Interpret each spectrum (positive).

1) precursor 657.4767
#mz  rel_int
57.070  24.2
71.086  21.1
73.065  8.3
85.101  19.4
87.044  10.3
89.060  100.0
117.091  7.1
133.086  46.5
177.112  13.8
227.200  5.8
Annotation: Peaks explained: 89.060 C4H9O2+, 85.101 C6H13+, 71.086 C5H11+, 57.070 C4H9+. [M+H]+ of C33H68O12; a weak lead is CCCCCCCCCCCOCCOCCOCCOCCOCCOCCOCCOCCOCCOCCOCCO or something close to it. Class: Organooxygen compounds. RT 6.9 min.
Possible structures for C33H68O12 [M+H]+ (probability): CCCCCCCCCCCOCCOCCOCCOCCOCCOCCOCCOCCOCCOCCOCCO 51%; not listed 49%

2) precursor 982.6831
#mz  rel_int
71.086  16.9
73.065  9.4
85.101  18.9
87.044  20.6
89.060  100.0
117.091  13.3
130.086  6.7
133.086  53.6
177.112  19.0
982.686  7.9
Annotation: Ion C47H100NO19+, likely [M+NH4]+ of C47H96O19; structure open. RT 6.8 min.
Possible structures for C47H96O19 [M+NH4]+ (probability): CCCCCCCCCCCOCCOCCOCCOCCOCCOCCOCCOCCOCCOCCOCCOCCOCCOCCOCCOCCOCCOCCO 44%; not listed 56%

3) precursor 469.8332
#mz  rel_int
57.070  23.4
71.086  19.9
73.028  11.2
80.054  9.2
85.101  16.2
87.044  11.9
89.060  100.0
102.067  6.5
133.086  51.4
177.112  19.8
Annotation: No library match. Formula: undetermined. Small ions: 89.060 C4H9O2+, 87.044 C4H7O2+, 85.101 C6H13+, 71.086 C5H11+, 57.070 C4H9+. Often a marker: 89.060 (polyethylene glycol unit); isomers are possible. RT 6.8 min.

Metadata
Source given for the study: built environment
Acquired on: Q Exactive
Sample metadata: method: C18 positive ESI Q Exactive Plus; surface location: elevatorFloor; material: linoleum surface swab; setting: research building; extract: 50% ethanol
Dataset: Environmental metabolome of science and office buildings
